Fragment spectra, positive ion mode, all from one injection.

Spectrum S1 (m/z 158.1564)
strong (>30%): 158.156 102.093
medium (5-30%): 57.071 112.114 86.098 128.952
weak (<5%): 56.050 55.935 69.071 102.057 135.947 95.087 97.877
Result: Neutral losses: C2H6O to 112.114, C4H8 to 102.093. Small ions: 112.114 C7H14N+, 102.093 C5H12NO+, 86.098 C5H12N+, 69.071 C5H9+, 57.071 C4H9+, 56.050 C3H6N+. tR 6.3 min.

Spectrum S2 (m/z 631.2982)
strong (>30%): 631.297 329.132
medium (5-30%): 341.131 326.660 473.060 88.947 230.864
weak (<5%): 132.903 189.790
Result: Best ion formula, uncertain: C26H51N2O11S2+. This ion alone may not settle the call. Estimated probability 0.55. tR 6.2 min.

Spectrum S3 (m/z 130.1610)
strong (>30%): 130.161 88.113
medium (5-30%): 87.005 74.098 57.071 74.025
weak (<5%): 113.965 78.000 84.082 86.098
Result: Neutral losses: C3H6 to 88.113, C4H8 to 74.098. Small ions: 88.113 C5H14N+, 74.098 C4H12N+, 57.071 C4H9+. tR 6.3 min.

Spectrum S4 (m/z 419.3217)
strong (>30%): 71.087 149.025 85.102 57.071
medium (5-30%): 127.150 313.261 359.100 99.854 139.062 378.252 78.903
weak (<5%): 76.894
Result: Small ions: 127.150 C9H19+, 85.102 C6H13+, 71.087 C5H11+, 57.071 C4H9+. tR 6.2 min.

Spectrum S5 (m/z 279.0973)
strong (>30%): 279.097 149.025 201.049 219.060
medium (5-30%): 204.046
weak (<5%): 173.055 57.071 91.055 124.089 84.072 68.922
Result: Neutral losses: C6H6 to 201.049. Small ions: 57.071 C4H9+. tR 6.2 min.

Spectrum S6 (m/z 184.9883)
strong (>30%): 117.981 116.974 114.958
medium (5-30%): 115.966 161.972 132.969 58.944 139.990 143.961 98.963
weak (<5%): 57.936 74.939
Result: Likely inorganic or metal-containing ion. Estimated probability 0.80. tR 6.2 min.

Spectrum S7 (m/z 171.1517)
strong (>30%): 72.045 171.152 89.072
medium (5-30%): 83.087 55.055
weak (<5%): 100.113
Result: Small ions: 89.072 C3H9N2O+, 83.087 C6H11+, 72.045 C3H6NO+, 55.055 C4H7+. tR 6.2 min.

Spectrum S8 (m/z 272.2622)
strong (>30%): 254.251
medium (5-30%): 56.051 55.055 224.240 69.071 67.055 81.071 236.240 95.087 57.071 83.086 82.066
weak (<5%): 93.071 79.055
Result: Neutral losses: H2O to 254.251. Small ions: 83.086 C6H11+, 69.071 C5H9+, 67.055 C5H7+, 57.071 C4H9+, 56.051 C3H6N+, 55.055 C4H7+. tR 6.2 min.

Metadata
Organism or sample type: Mus musculus
Acquired on: Q Exactive
Study: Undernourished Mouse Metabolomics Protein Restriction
